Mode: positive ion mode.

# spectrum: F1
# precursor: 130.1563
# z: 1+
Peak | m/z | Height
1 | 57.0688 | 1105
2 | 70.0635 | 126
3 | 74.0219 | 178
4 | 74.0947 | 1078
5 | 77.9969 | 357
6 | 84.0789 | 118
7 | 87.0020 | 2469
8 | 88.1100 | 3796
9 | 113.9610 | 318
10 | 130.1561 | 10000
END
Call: Losses from the precursor: C3H6 to 88.1100, C4H8 to 74.0947. Low-mass fragments fit 57.0688 C4H9+. RT 8.6 min.

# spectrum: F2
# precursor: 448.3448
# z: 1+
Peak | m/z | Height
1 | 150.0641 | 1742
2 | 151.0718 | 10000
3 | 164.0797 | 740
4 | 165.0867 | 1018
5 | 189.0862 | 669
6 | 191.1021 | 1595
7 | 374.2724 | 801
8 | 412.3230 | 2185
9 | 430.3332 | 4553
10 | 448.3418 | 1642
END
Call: Tentative composition C27H46NO4+. A better scan would help confirm this. Some main peaks are unassigned, so the spectrum may be mixed. RT 8.6 min.

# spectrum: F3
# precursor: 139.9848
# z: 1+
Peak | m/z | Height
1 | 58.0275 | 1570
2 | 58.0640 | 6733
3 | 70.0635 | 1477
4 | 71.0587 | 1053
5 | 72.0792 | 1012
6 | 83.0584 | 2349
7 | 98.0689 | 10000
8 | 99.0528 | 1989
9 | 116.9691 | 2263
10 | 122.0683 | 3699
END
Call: No annotation. RT 8.6 min.

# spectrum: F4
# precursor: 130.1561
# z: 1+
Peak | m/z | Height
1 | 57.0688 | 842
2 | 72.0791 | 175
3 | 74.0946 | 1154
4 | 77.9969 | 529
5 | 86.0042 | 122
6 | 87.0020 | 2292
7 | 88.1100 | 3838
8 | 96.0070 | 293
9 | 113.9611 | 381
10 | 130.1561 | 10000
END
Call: Losses from the precursor: C3H6 to 88.1100, C4H8 to 74.0946. Low-mass fragments fit 57.0688 C4H9+. RT 8.5 min.

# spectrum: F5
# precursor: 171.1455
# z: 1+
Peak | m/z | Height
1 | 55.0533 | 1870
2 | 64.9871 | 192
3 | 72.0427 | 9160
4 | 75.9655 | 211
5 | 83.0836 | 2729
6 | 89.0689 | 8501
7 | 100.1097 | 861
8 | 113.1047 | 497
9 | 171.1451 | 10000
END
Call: No annotation. RT 8.6 min.

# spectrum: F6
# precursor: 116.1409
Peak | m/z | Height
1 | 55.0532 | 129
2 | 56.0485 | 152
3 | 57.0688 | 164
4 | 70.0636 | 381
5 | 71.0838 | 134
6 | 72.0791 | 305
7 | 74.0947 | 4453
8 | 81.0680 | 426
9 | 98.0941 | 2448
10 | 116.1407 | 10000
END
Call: Losses from the precursor: C3H6 to 74.0947. RT 8.5 min.

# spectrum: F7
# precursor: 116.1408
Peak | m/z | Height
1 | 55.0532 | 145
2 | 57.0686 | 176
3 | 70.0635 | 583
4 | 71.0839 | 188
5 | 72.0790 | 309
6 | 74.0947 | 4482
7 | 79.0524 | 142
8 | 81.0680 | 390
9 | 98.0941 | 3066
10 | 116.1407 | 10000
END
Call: Losses from the precursor: C3H6 to 74.0947. RT 8.6 min.

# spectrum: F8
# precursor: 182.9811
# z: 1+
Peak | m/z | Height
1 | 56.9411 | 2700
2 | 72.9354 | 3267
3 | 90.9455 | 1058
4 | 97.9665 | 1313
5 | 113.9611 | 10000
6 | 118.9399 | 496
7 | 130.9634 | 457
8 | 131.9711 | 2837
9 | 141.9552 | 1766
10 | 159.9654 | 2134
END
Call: Likely inorganic or metal-containing ion. Confidence 0.80. RT 8.6 min.

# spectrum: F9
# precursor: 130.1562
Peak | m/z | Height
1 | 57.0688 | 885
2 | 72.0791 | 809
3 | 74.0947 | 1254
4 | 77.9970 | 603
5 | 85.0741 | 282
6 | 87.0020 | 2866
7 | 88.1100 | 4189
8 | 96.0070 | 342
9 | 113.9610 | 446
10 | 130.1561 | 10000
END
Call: Losses from the precursor: C3H6 to 88.1100, C4H8 to 74.0947. Low-mass fragments fit 57.0688 C4H9+. RT 8.5 min.

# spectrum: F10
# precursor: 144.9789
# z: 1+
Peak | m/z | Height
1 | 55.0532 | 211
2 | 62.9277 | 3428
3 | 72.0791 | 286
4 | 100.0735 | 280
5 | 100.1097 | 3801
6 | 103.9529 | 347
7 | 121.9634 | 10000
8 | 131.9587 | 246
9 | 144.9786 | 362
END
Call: Likely inorganic or metal-containing ion. Confidence 0.80. RT 8.7 min.

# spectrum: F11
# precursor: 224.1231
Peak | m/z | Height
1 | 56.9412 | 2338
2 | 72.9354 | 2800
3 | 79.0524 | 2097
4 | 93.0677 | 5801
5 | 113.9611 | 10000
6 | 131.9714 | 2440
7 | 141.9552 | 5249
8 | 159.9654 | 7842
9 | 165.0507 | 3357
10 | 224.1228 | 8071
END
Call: Losses from the precursor: C3H9N to 165.0507. RT 8.5 min.

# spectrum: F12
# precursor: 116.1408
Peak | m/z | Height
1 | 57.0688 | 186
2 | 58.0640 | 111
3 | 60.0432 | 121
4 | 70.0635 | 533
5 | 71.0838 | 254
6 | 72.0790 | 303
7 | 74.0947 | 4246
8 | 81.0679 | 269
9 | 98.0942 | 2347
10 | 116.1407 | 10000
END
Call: Losses from the precursor: C3H6 to 74.0947. RT 8.5 min.

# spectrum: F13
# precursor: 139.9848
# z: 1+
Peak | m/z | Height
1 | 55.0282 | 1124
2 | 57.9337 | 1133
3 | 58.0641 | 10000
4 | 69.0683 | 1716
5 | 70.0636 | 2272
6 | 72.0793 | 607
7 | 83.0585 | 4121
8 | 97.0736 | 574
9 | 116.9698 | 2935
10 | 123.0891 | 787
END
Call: Not annotated. RT 8.6 min.

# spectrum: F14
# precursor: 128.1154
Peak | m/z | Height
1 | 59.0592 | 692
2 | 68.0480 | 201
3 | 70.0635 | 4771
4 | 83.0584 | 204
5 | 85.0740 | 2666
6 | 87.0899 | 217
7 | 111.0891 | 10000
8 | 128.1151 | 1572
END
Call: Losses from the precursor: NH3 to 111.0891. Low-mass fragments fit 70.0635 C4H8N+, 59.0592 C2H7N2+. Possible markers: 70.0635 (proline immonium). RT 8.7 min.

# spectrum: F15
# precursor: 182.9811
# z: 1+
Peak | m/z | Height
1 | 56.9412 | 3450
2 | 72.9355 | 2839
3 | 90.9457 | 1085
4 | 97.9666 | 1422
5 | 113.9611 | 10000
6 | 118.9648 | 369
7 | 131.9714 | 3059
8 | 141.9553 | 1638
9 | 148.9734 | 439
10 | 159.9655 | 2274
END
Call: Likely inorganic or metal-containing ion. Confidence 0.80. RT 8.6 min.

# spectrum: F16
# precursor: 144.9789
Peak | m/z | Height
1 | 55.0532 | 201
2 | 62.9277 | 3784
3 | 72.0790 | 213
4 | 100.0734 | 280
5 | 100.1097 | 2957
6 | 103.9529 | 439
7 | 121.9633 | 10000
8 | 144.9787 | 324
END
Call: Likely inorganic or metal-containing ion. Confidence 0.80. RT 8.5 min.

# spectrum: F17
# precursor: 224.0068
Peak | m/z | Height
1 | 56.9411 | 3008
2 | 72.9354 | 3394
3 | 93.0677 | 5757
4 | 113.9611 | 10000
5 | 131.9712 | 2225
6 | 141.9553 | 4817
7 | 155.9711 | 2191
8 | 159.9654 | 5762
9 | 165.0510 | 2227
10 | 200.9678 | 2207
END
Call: Likely inorganic or metal-containing ion. Confidence 0.80. RT 8.6 min.

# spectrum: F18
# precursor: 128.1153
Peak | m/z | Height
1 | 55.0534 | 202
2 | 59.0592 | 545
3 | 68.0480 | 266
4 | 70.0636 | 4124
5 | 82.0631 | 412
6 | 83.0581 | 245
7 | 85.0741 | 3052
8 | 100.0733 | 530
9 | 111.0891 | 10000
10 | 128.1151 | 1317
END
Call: Losses from the precursor: NH3 to 111.0891. Low-mass fragments fit 70.0636 C4H8N+, 59.0592 C2H7N2+. Possible markers: 70.0636 (proline immonium). RT 8.5 min.

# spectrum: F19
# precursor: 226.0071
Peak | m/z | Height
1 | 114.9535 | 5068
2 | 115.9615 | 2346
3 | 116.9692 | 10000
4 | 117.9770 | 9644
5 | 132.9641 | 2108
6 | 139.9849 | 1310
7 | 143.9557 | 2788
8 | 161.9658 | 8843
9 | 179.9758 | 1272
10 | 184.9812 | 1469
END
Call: Likely inorganic or metal-containing ion. Confidence 0.80. RT 8.6 min.

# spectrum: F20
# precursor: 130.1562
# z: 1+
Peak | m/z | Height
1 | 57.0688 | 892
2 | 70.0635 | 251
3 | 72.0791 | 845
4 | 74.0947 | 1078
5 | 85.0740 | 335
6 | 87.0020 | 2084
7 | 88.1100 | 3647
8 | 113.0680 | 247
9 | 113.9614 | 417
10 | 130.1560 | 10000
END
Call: Losses from the precursor: C3H6 to 88.1100, C4H8 to 74.0947. Low-mass fragments fit 57.0688 C4H9+. RT 8.6 min.

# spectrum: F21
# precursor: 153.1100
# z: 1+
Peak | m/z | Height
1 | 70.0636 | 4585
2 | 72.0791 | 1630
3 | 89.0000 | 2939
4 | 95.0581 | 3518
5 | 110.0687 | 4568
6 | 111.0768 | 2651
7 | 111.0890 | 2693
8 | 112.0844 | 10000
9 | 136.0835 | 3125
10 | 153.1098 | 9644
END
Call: Losses from the precursor: NH3 to 136.0835. Low-mass fragments fit 72.0791 C4H10N+, 70.0636 C4H8N+. Possible markers: 70.0636 (proline immonium). Candidate ion formulas, none certain: C5H14N4Na+ (83% of fragment height). RT 8.7 min.

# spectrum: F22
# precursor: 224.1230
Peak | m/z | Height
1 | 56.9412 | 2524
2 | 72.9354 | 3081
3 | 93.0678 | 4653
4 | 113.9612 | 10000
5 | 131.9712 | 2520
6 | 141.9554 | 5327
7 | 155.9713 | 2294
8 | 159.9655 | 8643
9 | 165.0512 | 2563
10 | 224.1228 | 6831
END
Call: No annotation. RT 8.6 min.

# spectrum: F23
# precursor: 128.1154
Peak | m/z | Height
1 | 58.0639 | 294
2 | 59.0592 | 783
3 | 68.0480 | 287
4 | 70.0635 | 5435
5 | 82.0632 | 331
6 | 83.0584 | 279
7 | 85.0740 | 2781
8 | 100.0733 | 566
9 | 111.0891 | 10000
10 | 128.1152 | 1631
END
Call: Losses from the precursor: NH3 to 111.0891. Low-mass fragments fit 70.0635 C4H8N+, 59.0592 C2H7N2+. Possible markers: 70.0635 (proline immonium). RT 8.6 min.

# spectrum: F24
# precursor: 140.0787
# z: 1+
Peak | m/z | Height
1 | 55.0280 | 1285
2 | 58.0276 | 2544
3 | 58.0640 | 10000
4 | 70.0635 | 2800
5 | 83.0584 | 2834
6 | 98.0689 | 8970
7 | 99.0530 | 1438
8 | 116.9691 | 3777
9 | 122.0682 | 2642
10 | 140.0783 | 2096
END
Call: Losses from the precursor: H2O to 122.0682, C2H2O to 98.0689. Low-mass fragments fit 70.0635 C4H8N+, 58.0640 C3H8N+, 58.0276 C2H4NO+. Possible markers: 70.0635 (proline immonium). RT 8.6 min.

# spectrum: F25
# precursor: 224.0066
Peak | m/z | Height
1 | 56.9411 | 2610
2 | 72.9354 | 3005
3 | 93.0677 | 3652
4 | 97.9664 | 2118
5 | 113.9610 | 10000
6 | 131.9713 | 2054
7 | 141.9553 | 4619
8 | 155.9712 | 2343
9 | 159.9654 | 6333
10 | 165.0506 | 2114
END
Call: Likely inorganic or metal-containing ion. Confidence 0.80. RT 8.6 min.

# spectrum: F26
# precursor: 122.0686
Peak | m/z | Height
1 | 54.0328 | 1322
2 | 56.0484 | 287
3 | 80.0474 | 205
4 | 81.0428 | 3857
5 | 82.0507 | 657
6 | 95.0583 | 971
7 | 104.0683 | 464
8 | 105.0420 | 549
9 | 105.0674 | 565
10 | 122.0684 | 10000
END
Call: Losses from the precursor: NH3 to 105.0420, HCN to 95.0583. Low-mass fragments fit 56.0484 C3H6N+, 54.0328 C3H4N+. Candidate ion formulas, none certain: C4H9N3Na+ (83% of fragment height). RT 8.6 min.

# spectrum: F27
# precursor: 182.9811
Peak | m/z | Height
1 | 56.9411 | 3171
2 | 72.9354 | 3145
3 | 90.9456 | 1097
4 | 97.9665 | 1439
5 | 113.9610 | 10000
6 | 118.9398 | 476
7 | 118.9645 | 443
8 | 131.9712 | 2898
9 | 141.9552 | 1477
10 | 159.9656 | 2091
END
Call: Likely inorganic or metal-containing ion. Confidence 0.80. RT 8.5 min.

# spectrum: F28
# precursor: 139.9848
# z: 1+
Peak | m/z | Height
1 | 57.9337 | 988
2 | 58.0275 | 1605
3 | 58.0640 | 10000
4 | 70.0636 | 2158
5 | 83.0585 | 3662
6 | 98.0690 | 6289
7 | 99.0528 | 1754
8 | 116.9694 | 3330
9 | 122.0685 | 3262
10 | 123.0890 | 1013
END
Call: No annotation. RT 8.5 min.

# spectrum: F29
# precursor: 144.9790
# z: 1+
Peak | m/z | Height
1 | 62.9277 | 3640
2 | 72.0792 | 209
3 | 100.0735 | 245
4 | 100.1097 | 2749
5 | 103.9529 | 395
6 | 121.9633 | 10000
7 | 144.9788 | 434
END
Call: Likely inorganic or metal-containing ion. Confidence 0.80. RT 8.5 min.

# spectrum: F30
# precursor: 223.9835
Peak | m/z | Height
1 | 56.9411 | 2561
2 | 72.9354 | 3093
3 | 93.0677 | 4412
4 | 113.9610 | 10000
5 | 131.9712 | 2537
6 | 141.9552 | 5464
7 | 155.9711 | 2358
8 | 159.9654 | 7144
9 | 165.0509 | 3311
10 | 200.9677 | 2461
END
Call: Unassigned. RT 8.6 min.

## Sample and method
Sample origin: Mus musculus
Instrument: Q Exactive
Study: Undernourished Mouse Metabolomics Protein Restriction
